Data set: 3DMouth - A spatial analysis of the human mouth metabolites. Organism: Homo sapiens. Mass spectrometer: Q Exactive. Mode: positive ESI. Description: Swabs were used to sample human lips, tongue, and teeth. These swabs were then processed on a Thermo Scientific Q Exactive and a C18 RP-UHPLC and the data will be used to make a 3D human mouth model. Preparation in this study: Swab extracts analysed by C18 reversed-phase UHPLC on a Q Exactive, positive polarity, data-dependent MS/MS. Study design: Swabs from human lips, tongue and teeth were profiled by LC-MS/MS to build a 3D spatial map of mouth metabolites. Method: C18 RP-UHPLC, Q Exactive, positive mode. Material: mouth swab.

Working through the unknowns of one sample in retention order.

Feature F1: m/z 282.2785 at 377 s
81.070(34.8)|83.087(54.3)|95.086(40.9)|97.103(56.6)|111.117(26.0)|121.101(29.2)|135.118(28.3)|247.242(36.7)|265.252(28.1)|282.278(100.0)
Precursor loses H2O + NH3 to 247.242. Fragments with one fitting formula: 111.117 C8H15+, 95.086 C7H11+, 81.070 C6H9+.

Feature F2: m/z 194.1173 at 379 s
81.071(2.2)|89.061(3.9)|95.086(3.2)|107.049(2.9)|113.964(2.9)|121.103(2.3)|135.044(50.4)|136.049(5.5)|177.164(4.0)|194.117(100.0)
Tentative composition C11H16NO2+. A better scan would help confirm this. Estimated probability 0.90.
Peak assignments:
  81.071 C6H9+ (C5H7NO2 lost)
  95.086 C7H11+ (C4H5NO2 lost)
  107.049 C7H7O+ (C4H9NO lost)
  135.044 C8H7O2+ (C3H9N lost)
  194.117 precursor

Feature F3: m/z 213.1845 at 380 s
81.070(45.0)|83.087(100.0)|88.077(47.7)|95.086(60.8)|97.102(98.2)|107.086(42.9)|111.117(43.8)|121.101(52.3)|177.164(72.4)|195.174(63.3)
The ion is C13H25O2+. A better scan would help confirm this. Estimated probability 0.93.
Peak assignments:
  81.070 C6H9+ (C7H16O2 lost)
  83.087 C6H11+ (C7H14O2 lost)
  95.086 C7H11+ (C6H14O2 lost)
  97.102 C7H13+ (C6H12O2 lost)
  107.086 C8H11+ (C5H14O2 lost)
  111.117 C8H15+ (C5H10O2 lost)

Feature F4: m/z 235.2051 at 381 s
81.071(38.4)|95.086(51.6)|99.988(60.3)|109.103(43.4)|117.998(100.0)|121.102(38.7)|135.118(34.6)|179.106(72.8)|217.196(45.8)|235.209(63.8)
The ion is C16H27O+. A better scan would help confirm this.

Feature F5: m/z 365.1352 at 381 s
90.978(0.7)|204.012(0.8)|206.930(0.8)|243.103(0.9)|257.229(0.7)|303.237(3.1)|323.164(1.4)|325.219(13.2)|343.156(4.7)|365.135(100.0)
The ion is C20H22NaO5+. Another ion of the same compound would help confirm this.

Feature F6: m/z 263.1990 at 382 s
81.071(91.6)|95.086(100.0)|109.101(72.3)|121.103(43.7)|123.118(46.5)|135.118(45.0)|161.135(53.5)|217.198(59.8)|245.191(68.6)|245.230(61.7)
Precursor loses H2O to 245.191. Fragments with one fitting formula: 109.101 C8H13+, 95.086 C7H11+.

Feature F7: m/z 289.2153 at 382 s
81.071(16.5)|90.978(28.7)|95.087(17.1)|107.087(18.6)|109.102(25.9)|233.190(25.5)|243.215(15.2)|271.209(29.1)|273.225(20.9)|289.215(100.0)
Fragments with one fitting formula: 109.102 C8H13+.

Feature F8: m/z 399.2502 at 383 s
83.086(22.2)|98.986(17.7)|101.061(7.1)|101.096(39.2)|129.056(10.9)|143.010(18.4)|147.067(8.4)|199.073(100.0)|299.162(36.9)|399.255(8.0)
The ion is C18H40O7P+. A better scan would help confirm this.

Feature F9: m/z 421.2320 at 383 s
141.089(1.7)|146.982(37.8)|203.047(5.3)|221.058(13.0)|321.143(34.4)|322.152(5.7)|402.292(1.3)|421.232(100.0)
C18H39NaO7P+; most likely C18H39O7P as [M+Na]+. No structure assigned.

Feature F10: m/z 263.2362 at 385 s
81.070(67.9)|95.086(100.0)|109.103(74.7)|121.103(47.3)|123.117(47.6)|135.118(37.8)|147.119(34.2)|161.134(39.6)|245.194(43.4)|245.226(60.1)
Fragments with one fitting formula: 123.117 C9H15+, 95.086 C7H11+, 81.070 C6H9+.

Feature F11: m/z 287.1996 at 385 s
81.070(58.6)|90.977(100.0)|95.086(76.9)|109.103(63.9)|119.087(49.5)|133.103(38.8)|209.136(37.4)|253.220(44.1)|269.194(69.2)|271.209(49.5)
Fragments with one fitting formula: 95.086 C7H11+, 81.070 C6H9+.

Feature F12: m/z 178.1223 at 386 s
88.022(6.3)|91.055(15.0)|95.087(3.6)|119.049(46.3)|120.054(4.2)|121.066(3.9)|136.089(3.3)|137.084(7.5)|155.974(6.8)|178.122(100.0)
The ion is C11H16NO+. A better scan would help confirm this. Estimated probability 0.98.
Ranked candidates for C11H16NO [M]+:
  14% trimethyl(phenacyl)azanium, C[N+](C)(C)CC(=O)c1ccccc1
  4% [(E)-2-(4-hydroxyphenyl)ethenyl]-trimethylazanium, C[N+](C)(C)C=Cc1ccc(O)cc1
  3% trimethyl-(4-methylbenzoyl)azanium, Cc1ccc(C(=O)[N+](C)(C)C)cc1
  79% other
Peak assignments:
  91.055 C7H7+ (C4H9NO lost)
  119.049 C8H7O+ (C3H9N lost)
  137.084 C8H11NO+•
  178.122 precursor

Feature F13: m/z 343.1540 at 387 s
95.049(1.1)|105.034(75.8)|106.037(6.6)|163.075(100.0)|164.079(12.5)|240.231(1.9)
Tentative composition C20H23O5+. Another ion of the same compound would help confirm this. Estimated probability 0.69.
Peak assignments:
  105.034 C7H5O+
  163.075 C10H11O2+ (C10H12O3 lost)

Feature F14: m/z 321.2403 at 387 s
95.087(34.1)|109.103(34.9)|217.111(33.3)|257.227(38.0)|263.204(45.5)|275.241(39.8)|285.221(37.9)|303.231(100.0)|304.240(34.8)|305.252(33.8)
The ion is C20H33O3+. Another ion of the same compound would help confirm this.

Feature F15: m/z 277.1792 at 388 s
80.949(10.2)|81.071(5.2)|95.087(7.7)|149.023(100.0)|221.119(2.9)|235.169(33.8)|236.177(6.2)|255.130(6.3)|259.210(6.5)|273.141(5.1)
Tentative composition C17H25O3+. Estimated probability 0.81.
Peak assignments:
  81.071 C6H9+ (C11H16O3 lost)
  95.087 C7H11+ (C10H14O3 lost)
  149.023 C8H5O3+ (C9H20 lost)
